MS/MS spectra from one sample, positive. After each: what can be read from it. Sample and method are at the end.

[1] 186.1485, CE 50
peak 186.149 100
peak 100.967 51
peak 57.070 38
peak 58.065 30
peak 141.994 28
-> Tentative composition C10H20NO2+. The spectrum may be mixed. RT 3.9 min.

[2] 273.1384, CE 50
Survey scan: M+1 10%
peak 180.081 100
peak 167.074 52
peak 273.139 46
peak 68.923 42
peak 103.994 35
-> Composition C19H17N2+; not identified further. This scan alone may not settle the call. RT 3.9 min.

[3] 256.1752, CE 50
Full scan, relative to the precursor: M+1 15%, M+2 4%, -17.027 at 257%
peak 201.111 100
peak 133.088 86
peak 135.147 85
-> Composition C10H26NO6+; not identified further. Another ion of the same compound would help confirm this. RT 3.9 min.

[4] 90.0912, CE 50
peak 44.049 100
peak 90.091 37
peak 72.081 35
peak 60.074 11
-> Ion C4H12NO+, likely [M+H]+ of C4H11NO; structure open. The spectrum may be mixed. RT 3.9 min.
Peaks: 44.049 = C2H6N+; 72.081 = C4H10N+; 90.091 = C4H12NO+ precursor
Candidates for C4H11NO [M+H]+, with the chance of each: Dimethylethanolamine, CN(C)CCO: 41%; 2-(ethylamino)ethanol, CCNCCO: 9%; something else: 50%

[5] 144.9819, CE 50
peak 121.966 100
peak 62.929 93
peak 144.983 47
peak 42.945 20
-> Likely inorganic or metal-containing ion. This scan alone may not settle the call. RT 3.9 min.

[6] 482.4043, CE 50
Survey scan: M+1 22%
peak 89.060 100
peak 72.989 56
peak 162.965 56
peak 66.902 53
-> Composition C25H56NO7+; not identified further. This scan alone may not settle the call. Some main peaks are unassigned, so the spectrum may be mixed. RT 3.9 min.

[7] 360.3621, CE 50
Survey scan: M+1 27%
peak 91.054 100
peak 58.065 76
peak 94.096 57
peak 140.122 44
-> [M]+ of C25H46N; a weak lead is Cetalkonium, CCCCCCCCCCCCCCCC[N+](C)(C)Cc1ccccc1 or something close to it. Class: Benzene and substituted derivatives. RT 3.9 min.
Peaks: 58.065 = C3H8N+; 91.054 = C7H7+
Candidates for C25H46N [M]+, with the chance of each: Cetalkonium, CCCCCCCCCCCCCCCC[N+](C)(C)Cc1ccccc1: 51%; something else: 49%

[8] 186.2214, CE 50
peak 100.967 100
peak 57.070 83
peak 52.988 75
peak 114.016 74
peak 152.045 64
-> Composition C12H28N+; not identified further. Some main peaks are unassigned, so the spectrum may be mixed. The spectrum may be mixed. RT 3.9 min.

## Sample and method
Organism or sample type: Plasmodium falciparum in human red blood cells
MS platform: Thermo Orbitrap Exploris 240
This injection: dose: 41 µM; time: 8 h; health: infected; material: red blood cells; strain: PfD7-GFP; chromatography: HILIC; Atlantis Premier BEH Z-HILIC (100 x 2.1mm, 1.7um)
Study: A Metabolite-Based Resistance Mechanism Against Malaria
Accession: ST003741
